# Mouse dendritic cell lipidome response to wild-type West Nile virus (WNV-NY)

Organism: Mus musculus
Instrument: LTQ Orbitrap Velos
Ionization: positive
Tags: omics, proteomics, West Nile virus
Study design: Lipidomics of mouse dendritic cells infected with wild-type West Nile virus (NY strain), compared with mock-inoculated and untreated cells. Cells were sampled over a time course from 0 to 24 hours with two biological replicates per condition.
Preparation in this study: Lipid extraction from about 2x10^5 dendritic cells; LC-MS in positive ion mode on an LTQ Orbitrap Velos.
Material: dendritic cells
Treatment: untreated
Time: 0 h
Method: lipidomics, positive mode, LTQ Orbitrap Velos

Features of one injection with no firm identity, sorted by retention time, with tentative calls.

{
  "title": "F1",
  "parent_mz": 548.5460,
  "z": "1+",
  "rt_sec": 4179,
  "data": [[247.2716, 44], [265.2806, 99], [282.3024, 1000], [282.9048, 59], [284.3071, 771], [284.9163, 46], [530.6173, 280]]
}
Ion formula C36H70NO2+; adduct and structure open. This scan alone may not settle the call. Much of the strong signal is not assigned to this ion.

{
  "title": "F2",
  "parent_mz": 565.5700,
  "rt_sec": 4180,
  "data": [[281.2983, 195, "C18H37N2+"], [282.2822, 990, "C18H36NO+"], [299.3090, 315, "C18H39N2O+"], [309.3296, 197, "C20H41N2+"], [310.3137, 1000, "C20H40NO+"], [327.3403, 301, "C20H43N2O+"]]
}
Likely N-[2-(hexadecanoylamino)ethyl]octadecanamide, CCCCCCCCCCCCCCCCCC(=O)NCCNC(=O)CCCCCCCCCCCCCCC or a close isomer (C36H72N2O2, [M+H]+). Likely class: Fatty Acyls. (p = 0.73).
Possible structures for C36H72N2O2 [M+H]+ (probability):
- N-[2-(hexadecanoylamino)ethyl]octadecanamide, CCCCCCCCCCCCCCCCCC(=O)NCCNC(=O)CCCCCCCCCCCCCCC, p=0.73
- other, p=0.27

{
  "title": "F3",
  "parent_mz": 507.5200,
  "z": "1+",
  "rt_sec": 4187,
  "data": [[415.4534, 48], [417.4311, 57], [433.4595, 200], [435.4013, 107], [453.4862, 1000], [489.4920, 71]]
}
Ion formula probably C34H67O2+. This scan alone may not settle the call.

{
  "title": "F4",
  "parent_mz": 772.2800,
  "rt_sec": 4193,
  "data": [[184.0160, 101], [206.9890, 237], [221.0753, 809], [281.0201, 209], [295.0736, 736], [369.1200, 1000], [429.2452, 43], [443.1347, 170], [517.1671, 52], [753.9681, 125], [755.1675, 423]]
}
Likely siloxane background ion. This scan alone may not settle the call. (p = 0.93)

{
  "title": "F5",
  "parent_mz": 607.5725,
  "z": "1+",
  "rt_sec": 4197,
  "data": [[95.0867, 293, "C7H11+"], [97.1023, 171, "C7H13+"], [101.0609, 13, "C5H9O2+"], [109.1024, 230, "C8H13+"], [111.1181, 97, "C8H15+"], [115.0768, 15, "C6H11O2+"], [123.1182, 147, "C9H15+"], [125.0611, 63, "C7H9O2+"], [125.1339, 22, "C9H17+"], [137.1340, 72, "C10H17+"], [143.0718, 79, "C7H11O3+"], [151.1498, 30, "C11H19+"], [165.1659, 13, "C12H21+"], [249.2604, 34, "C18H33+"], [267.2713, 160, "C18H35O+"], [310.3139, 27], [324.3298, 23], [327.3406, 14], [341.3554, 25], [495.2729, 14], [607.5724, 1000, "C39H75O4+ (precursor)"]]
}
Ion formula C39H75O4+; adduct and structure open. Likely class: Glycerolipids. (p = 1.00)

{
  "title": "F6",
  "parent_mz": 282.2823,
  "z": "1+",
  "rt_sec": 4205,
  "data": [[95.0866, 83, "C7H11+"], [97.0659, 33, "C6H9O+"], [97.1023, 140, "C7H13+"], [100.0768, 62, "C5H10NO+"], [107.0868, 26, "C8H11+"], [109.1024, 61, "C8H13+"], [111.0816, 51, "C7H11O+"], [111.1181, 95, "C8H15+"], [114.0926, 106, "C6H12NO+"], [121.1025, 62, "C9H13+"], [123.1182, 46, "C9H15+"], [125.0973, 40, "C8H13O+"], [125.1338, 30, "C9H17+"], [128.1083, 87, "C7H14NO+"], [135.1183, 92, "C10H15+"], [137.1339, 33, "C10H17+"], [139.1132, 42, "C9H15O+"], [142.1241, 59, "C8H16NO+"], [149.1341, 89, "C11H17+"], [151.1499, 23, "C11H19+"], [153.1288, 32, "C10H17O+"], [156.1400, 48, "C9H18NO+"], [163.1499, 57], [165.1655, 24, "C12H21+"], [167.1452, 19, "C11H19O+"], [170.1556, 40, "C10H20NO+"], [177.1657, 46], [181.1609, 19, "C12H21O+"], [184.1713, 35, "C11H22NO+"], [191.1815, 30], [198.1875, 30, "C12H24NO+"], [212.2028, 29, "C13H26NO+"], [226.2190, 33, "C14H28NO+"], [247.2447, 295, "C18H31+"], [265.2557, 277, "C18H33O+"], [282.2823, 1000, "C18H36NO+ (precursor)"]]
}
Probably FA 18:1 amide, C18H35NO, as [M+H]+. (p = 0.75)

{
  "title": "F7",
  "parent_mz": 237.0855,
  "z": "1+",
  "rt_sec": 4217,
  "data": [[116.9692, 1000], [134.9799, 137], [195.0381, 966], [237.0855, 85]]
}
Probably not a sample metabolite as such: calcium adduct ion, CaC8H21O3S+. This scan alone may not settle the call. (p = 0.81)

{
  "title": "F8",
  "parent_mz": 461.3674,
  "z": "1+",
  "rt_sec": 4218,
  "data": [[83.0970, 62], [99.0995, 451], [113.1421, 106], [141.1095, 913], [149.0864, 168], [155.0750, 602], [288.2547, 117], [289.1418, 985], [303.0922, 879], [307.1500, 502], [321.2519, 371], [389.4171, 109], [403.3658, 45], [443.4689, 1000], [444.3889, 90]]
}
Ion formula probably C29H49O4+. This scan alone may not settle the call. Much of the strong signal is not assigned to this ion.

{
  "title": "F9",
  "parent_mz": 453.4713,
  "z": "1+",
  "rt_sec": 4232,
  "data": [[93.0710, 104, "C7H9+"], [95.0866, 302, "C7H11+"], [97.0660, 162, "C6H9O+"], [97.1023, 457, "C7H13+"], [101.0610, 146, "C5H9O2+"], [103.0765, 564, "C5H11O2+"], [107.0867, 133, "C8H11+"], [109.1024, 197, "C8H13+"], [111.0817, 186, "C7H11O+"], [111.1181, 188, "C8H15+"], [115.0766, 118, "C6H11O2+"], [117.0923, 238, "C6H13O2+"], [121.1025, 266, "C9H13+"], [123.1181, 127, "C9H15+"], [125.0975, 287, "C8H13O+"], [131.1080, 119, "C7H15O2+"], [135.1183, 308, "C10H15+"], [139.1132, 349, "C9H15O+"], [149.1340, 297, "C11H17+"], [153.1290, 266, "C10H17O+"], [163.1500, 249, "C12H19+"], [167.1448, 183, "C11H19O+"], [173.1554, 124, "C10H21O2+"], [177.1657, 144, "C13H21+"], [181.1605, 141, "C12H21O+"], [187.1713, 144, "C11H23O2+"], [195.1762, 104, "C13H23O+"], [201.1870, 150, "C12H25O2+"], [215.2029, 151, "C13H27O2+"], [223.0543, 153], [229.2185, 157, "C14H29O2+"], [243.2342, 156, "C15H31O2+"], [257.2502, 143, "C16H33O2+"], [271.2660, 126, "C17H35O2+"], [313.3132, 112, "C20H41O2+"], [453.4713, 1000, "C30H61O2+ (precursor)"]]
}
[M+H]+ of C30H60O2; a weak lead is methyl nonacosanoate, CCCCCCCCCCCCCCCCCCCCCCCCCCCCC(=O)OC or something close to it. Likely class: Fatty Acyls. (p = 0.51).
Possible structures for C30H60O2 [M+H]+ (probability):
- methyl nonacosanoate, CCCCCCCCCCCCCCCCCCCCCCCCCCCCC(=O)OC, p=0.37
- ethyl octacosanoate, CCCCCCCCCCCCCCCCCCCCCCCCCCCC(=O)OCC, p=0.06
- Octyl docosanoate, CCCCCCCCCCCCCCCCCCCCCC(=O)OCCCCCCCC, p=0.04
- other, p=0.53

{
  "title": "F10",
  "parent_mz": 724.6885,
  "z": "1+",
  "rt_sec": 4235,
  "data": [[241.2424, 135], [255.1837, 103], [269.2779, 268], [283.2849, 89], [297.2116, 326], [311.1974, 214], [325.2418, 256, "C19H33O4+"], [339.3611, 207], [353.3483, 107, "C23H45O2+"], [361.3239, 48], [364.1861, 104], [367.3057, 112, "C26H39O+"], [381.3782, 144, "C25H49O2+"], [395.4354, 108], [399.2217, 95], [400.3073, 95, "C22H42NO5+"], [409.3844, 174], [423.4848, 294], [437.3834, 300], [440.5089, 88], [451.3905, 268], [453.4302, 42, "C29H57O3+"], [465.4068, 576], [479.5182, 161, "C33H67O+"], [493.4879, 493], [507.4787, 310, "C33H63O3+"], [521.5007, 508, "C34H65O3+"], [535.6209, 102, "C38H79+"], [549.5498, 90], [688.8885, 50], [706.2087, 76], [707.0076, 718], [707.6887, 1000]]
}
Ion formula probably C45H90NO5+. This scan alone may not settle the call. (p = 0.80)

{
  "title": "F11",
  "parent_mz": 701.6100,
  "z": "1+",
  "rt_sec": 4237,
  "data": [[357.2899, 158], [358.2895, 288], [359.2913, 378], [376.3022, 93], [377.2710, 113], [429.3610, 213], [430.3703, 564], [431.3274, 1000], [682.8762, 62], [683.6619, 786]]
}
Ion formula probably C43H82NaO5+. Another ion of the same compound would help confirm this. Much of the strong signal is not assigned to this ion.

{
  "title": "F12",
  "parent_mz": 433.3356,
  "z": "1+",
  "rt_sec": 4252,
  "data": [[91.0554, 58, "C7H7+"], [92.0693, 42], [93.0711, 68, "C7H9+"], [95.0866, 792, "C7H11+"], [97.0105, 41], [97.1023, 962, "C7H13+"], [98.9853, 823], [107.0870, 112, "C8H11+"], [109.1023, 666, "C8H13+"], [111.0814, 47, "C7H11O+"], [111.1180, 517, "C8H15+"], [117.0110, 52], [121.1023, 193, "C9H13+"], [123.1181, 299, "C9H15+"], [125.1340, 139, "C9H17+"], [128.9490, 43], [135.1182, 201, "C10H15+"], [137.1337, 164, "C10H17+"], [147.1184, 512, "C11H15+"], [149.0249, 1000, "C8H5O3+"], [149.1340, 147, "C11H17+"], [151.1502, 82, "C11H19+"], [160.0778, 51], [161.9471, 41], [163.1497, 113, "C12H19+"], [165.1675, 74, "C12H21+"], [205.8513, 48], [223.0549, 54], [233.2296, 58, "C17H29+"], [245.0000, 537], [257.0328, 44], [267.1208, 48], [289.2953, 49, "C21H37+"], [321.0319, 255], [377.0961, 259], [415.4358, 328]]
}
Ion formula probably C27H45O4+. (p = 0.51)

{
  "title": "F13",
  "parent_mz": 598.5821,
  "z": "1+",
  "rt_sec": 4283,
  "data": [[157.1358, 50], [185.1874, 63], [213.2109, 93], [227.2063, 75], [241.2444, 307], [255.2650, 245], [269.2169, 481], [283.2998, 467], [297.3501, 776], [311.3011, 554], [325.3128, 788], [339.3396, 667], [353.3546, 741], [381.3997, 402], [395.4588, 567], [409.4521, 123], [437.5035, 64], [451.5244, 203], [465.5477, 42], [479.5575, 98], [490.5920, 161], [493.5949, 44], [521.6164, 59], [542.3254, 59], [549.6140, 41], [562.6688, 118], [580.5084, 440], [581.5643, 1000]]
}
Ion formula probably C37H76NO4+. This scan alone may not settle the call.

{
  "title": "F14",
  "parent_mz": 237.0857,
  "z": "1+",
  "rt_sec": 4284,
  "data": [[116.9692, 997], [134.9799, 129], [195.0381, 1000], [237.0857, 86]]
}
Probably not a sample metabolite as such: calcium adduct ion, CaC8H21O3S+. This scan alone may not settle the call. (p = 0.71)

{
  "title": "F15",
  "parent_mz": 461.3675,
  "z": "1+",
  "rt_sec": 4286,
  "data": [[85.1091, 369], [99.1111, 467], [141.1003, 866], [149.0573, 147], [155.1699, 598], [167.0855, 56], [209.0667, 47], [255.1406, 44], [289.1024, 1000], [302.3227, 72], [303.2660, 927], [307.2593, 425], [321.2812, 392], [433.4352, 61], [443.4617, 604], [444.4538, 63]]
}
Ion formula probably C29H49O4+. This scan alone may not settle the call. Much of the strong signal is not assigned to this ion.
